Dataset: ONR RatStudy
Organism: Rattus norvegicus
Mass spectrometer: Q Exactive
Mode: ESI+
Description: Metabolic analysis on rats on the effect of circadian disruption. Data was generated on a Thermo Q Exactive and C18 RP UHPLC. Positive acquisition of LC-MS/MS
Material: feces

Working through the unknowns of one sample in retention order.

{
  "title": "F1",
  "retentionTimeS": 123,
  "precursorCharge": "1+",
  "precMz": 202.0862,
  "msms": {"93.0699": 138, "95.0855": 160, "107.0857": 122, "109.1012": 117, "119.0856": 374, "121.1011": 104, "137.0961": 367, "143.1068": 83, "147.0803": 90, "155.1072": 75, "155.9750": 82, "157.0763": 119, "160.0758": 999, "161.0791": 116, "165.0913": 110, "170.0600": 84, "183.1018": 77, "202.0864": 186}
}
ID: Tentative composition C12H12NO2+. Estimated probability 0.80.
Possible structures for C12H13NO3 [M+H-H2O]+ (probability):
  COC(=O)C(O)Cc1c[nH]c2ccccc12: 10%
  other: 90%
Peaks:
  93.0699 = C7H9+
  119.0856 = C9H11+ (C3HNO2 lost)
  147.0803 = C10H11O+ (C2HNO lost)
  160.0758 = C10H10NO+ (C2H2O lost)
  170.0600 = C11H8NO+ (CH4O lost)
  202.0864 = C12H12NO2+ precursor

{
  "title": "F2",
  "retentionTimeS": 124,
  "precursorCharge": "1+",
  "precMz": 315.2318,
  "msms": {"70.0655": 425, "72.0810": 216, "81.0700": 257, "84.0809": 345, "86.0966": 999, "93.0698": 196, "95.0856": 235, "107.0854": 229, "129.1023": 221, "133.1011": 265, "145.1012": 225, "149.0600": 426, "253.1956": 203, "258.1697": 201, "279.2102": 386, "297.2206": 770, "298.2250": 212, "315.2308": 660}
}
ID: Neutral losses: H2O to 297.2206, 2 H2O to 279.2102. Small ions: 145.1012 C11H13+, 133.1011 C10H13+, 107.0854 C8H11+, 95.0856 C7H11+, 93.0698 C7H9+, 86.0966 C5H12N+, 84.0809 C5H10N+, 81.0700 C6H9+, 72.0810 C4H10N+, 70.0655 C4H8N+.

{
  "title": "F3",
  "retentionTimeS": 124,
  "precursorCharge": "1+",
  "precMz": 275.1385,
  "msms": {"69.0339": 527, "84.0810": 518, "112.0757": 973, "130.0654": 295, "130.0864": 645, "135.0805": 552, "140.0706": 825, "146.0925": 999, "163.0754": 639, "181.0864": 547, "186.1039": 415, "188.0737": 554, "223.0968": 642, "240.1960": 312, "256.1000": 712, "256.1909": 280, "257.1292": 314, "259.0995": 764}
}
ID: Neutral losses: H2O to 257.1292. Small ions: 130.0654 C9H8N+, 84.0810 C5H10N+.

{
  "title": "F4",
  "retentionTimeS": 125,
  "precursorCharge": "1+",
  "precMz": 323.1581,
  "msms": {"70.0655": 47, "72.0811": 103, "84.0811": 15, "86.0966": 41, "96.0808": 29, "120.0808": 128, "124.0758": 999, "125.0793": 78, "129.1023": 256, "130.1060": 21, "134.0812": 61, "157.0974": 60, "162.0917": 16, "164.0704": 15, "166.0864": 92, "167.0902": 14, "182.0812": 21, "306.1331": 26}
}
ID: Candidate ion formulas, none certain: C16H23N2O5+, score 0.35. Small ions: 134.0812 C5H12NO3+, 120.0808 C8H10N+, 72.0811 C4H10N+.

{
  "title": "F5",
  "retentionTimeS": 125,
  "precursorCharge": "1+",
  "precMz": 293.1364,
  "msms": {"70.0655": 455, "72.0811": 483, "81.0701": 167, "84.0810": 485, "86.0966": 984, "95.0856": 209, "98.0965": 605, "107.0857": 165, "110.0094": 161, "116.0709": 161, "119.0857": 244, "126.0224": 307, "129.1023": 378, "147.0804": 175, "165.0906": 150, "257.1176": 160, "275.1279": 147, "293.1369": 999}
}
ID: Candidate ion formulas, none certain: C11H21N2O7+, score 0.16. Small ions: 119.0857 C9H11+, 116.0709 C5H10NO2+, 107.0857 C8H11+, 98.0965 C6H12N+, 95.0856 C7H11+, 86.0966 C5H12N+, 84.0810 C5H10N+, 81.0701 C6H9+, 72.0811 C4H10N+, 70.0655 C4H8N+.

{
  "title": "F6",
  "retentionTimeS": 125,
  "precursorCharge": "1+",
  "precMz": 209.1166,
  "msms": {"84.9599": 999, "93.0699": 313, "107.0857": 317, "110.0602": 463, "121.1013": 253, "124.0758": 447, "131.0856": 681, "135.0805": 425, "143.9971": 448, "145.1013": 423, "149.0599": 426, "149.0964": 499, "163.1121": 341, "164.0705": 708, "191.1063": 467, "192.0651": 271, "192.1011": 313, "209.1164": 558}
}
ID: Neutral losses: H2O to 191.1063, CH2O2 to 163.1121, C2H4O2 to 149.0964, CH2O2 + H2O to 145.1013. Small ions: 145.1013 C11H13+, 131.0856 C10H11+, 107.0857 C8H11+, 93.0699 C7H9+.

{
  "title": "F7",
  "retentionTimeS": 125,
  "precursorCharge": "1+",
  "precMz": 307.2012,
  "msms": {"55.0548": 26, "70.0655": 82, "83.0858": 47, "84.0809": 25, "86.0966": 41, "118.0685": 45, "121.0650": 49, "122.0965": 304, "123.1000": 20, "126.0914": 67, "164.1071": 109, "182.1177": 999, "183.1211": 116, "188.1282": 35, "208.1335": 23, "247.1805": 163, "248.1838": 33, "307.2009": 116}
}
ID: Tentative composition C17H27N2O3+. Estimated probability 0.51.
Peaks:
  70.0655 = C4H8N+
  83.0858 = C6H11+
  86.0966 = C5H12N+
  121.0650 = C8H9O+
  122.0965 = C8H12N+
  126.0914 = C7H12NO+
  164.1071 = C10H14NO+
  182.1177 = C10H16NO2+
  247.1805 = C15H23N2O+ (C2H4O2 lost)
  307.2009 = C17H27N2O3+ precursor

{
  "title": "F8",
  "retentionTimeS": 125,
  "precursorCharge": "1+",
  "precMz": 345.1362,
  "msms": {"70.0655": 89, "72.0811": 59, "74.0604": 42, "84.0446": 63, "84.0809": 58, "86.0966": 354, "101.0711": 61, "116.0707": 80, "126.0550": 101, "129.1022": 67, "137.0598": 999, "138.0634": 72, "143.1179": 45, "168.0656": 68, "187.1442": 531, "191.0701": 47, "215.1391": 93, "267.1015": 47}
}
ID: Small ions: 116.0707 C5H10NO2+, 101.0711 C4H9N2O+, 86.0966 C5H12N+, 84.0809 C5H10N+, 84.0446 C4H6NO+, 72.0811 C4H10N+, 70.0655 C4H8N+.
